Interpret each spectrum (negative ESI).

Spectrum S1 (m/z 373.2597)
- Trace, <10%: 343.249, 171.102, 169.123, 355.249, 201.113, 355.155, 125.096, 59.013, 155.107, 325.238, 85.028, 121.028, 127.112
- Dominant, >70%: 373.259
Mass differences fit H2O to 355.249, CH2O to 343.249. Energy setting: 27.5.

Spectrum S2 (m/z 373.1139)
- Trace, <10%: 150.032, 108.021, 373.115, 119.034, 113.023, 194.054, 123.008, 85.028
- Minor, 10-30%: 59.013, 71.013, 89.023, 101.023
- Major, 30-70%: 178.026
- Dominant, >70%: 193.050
Mass differences fit C6H12O6 to 193.050. Small ions: 108.021 C4H2N3O-. Energy setting: 27.5.

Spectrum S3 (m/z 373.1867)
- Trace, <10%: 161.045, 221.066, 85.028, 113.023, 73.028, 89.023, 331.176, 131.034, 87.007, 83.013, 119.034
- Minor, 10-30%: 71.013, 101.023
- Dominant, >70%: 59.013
Best ion formula, uncertain: C18H29O8-. This spectrum alone may not be enough to confirm it. Energy setting: 27.5.

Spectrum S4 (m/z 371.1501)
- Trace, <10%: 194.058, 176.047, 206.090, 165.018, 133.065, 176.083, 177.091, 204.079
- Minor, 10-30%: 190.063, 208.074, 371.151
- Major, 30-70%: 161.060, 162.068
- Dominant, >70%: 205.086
Not annotated. Energy setting: 27.5.

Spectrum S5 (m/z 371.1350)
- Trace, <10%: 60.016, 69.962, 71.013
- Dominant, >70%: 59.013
Best ion formula, uncertain: C17H23O9-. Energy setting: 27.5.

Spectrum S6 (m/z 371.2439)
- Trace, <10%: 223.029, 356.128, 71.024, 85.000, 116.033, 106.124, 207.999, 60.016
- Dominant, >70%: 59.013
Best ion formula, uncertain: C20H35O6-. Energy setting: 27.5.

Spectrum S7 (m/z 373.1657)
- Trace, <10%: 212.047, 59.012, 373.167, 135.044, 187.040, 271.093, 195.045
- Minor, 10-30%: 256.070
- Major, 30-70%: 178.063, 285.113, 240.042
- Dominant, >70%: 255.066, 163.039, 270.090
C21H25O6-; most likely C21H26O6 as [M-H]-. No structure assigned. (p = 0.86). Energy setting: 27.5.
Fragment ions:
- 373.167: C21H25O6- (precursor)
- 285.113: C17H17O4- loss of C4H8O2
- 270.090: C16H14O4-•
- 255.066: C15H11O4-
- 240.042: C14H8O4-•
- 195.045: C13H7O2-
- 187.040: C11H7O3-
- 178.063: C10H10O3-•
- 135.044: C8H7O2-

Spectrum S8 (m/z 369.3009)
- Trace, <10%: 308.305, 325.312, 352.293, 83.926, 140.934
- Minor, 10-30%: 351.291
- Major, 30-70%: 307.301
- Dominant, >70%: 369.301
Likely Docosanedioate, O=C(O)CCCCCCCCCCCCCCCCCCCCC(=O)O or a close isomer (C22H42O4, [M-H]-). Class: Fatty Acyls. (p = 0.75). Energy setting: 27.5.
Fragment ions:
- 369.301: C22H41O4- (precursor)
- 351.291: C22H39O3- loss of H2O
- 307.301: C21H39O- loss of CH2O3
Structure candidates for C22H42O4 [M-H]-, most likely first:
- Docosanedioate, O=C(O)CCCCCCCCCCCCCCCCCCCCC(=O)O, p=0.75
- something else, p=0.25

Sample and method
Organism listed for the study: Cinnamomum camphora
MS platform: Q Exactive
Data set: Reference metabolome of Cinnamomum camphora, several tissues, redundant spectra removed
